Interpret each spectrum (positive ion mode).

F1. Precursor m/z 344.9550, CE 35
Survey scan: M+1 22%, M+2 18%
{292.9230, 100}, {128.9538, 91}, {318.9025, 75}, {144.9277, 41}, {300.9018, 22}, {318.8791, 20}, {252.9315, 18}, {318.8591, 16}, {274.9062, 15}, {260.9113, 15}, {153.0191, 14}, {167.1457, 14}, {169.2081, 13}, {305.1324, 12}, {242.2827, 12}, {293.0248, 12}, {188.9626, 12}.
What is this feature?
Reads as inorganic or metal-containing ion. (p = 0.80). It comes off at 1157 s.

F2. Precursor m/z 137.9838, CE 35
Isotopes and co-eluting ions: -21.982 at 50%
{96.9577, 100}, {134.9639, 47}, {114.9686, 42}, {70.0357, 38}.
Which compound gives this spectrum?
Reads as inorganic or metal-containing ion. (p = 0.65). It comes off at 1156 s.

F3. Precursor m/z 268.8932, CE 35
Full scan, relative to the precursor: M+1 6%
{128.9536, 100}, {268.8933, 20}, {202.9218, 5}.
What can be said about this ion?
Reads as inorganic or metal-containing ion. (p = 0.80). It comes off at 1169 s.

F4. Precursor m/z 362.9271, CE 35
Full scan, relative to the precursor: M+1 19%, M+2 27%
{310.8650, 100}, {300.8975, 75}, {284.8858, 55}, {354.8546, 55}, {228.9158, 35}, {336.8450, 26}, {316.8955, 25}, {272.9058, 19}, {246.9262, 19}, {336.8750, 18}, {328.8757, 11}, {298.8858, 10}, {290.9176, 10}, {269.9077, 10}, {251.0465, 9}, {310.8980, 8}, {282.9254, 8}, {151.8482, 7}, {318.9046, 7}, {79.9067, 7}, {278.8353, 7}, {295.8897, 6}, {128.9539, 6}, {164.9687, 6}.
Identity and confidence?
Reads as inorganic or metal-containing ion. (p = 0.80). It comes off at 1152 s.

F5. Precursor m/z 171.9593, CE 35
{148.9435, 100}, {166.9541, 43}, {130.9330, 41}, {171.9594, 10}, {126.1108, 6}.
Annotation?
Reads as inorganic or metal-containing ion. (p = 0.80). It comes off at 1162 s.

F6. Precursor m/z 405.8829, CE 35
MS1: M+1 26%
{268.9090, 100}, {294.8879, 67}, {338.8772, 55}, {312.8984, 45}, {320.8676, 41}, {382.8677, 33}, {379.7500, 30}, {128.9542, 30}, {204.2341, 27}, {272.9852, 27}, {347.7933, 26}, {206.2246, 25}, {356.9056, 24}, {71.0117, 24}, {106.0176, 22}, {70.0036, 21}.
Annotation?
Reads as inorganic or metal-containing ion. (p = 0.65). It comes off at 1152 s.

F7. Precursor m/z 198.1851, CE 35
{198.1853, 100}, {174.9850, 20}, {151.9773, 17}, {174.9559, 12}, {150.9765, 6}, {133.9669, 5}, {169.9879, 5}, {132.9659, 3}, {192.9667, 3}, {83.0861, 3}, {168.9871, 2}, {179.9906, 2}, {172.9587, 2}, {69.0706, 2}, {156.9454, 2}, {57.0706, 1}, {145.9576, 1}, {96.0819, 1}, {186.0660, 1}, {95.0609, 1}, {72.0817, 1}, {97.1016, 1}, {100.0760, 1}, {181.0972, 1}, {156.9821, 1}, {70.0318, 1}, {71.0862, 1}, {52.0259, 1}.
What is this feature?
Reads as inorganic or metal-containing ion. (p = 0.80) The spectrum may be mixed. It comes off at 1150 s.

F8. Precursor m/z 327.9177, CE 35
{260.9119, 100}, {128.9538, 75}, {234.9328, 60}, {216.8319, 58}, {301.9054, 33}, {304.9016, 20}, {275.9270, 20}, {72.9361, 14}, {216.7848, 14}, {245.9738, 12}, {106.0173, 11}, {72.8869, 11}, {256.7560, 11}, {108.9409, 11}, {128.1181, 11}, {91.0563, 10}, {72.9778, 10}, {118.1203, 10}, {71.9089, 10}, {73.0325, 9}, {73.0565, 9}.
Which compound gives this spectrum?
Reads as inorganic or metal-containing ion. (p = 0.65) The spectrum may be mixed. It comes off at 1168 s.

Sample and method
Acquired on: Q Exactive
Run type: blank
Method: HILIC positive mode DDA
Project: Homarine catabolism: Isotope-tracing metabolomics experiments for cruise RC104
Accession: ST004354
